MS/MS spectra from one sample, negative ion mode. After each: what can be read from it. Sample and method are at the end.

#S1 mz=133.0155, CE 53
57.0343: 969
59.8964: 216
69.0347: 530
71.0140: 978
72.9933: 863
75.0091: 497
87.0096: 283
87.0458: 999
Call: No formula scored well. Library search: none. The spectrum may be mixed. Elutes at 169 s.

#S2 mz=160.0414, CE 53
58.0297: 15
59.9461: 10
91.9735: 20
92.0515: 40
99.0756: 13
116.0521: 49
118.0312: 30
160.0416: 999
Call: Mass differences fit C2H2O to 118.0312, CO2 to 116.0521. No formula scored well. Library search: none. Elutes at 178 s.

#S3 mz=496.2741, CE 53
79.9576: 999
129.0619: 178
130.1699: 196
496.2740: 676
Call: Best ion formula, uncertain: C26H42NO6S-. This scan alone may not settle the call. Elutes at 263 s.

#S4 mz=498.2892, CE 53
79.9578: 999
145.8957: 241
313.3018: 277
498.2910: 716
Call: Best ion formula, uncertain: C26H44NO6S-. Elutes at 279 s.

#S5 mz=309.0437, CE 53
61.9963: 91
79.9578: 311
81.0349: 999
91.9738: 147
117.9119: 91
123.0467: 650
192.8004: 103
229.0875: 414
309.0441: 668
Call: Mass differences fit SO3 to 229.0875. No formula scored well. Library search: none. Elutes at 369 s.

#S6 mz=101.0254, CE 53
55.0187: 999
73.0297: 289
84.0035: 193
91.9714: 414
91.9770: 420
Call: No formula scored well. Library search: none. Elutes at 574 s.

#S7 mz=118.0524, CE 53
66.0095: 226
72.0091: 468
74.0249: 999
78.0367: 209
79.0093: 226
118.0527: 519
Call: No formula scored well. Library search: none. Elutes at 823 s.

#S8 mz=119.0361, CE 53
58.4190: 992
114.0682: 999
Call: Best ion formula, uncertain: C5H3N4-. Another ion of the same compound would help confirm this. Some main peaks are unassigned, so the spectrum may be mixed. The spectrum may be mixed. Elutes at 1017 s.

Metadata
Sample origin: Rattus norvegicus
Instrument: Thermo Q Exactive Orbitrap
Preparation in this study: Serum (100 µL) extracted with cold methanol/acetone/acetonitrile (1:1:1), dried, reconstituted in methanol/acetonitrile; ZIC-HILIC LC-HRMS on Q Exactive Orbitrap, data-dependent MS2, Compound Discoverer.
Health: control (group housed)
Material: serum
Treatment: vehicle (saline)
Time: 3 weeks treatment
Sample metadata: group: Control
Dataset: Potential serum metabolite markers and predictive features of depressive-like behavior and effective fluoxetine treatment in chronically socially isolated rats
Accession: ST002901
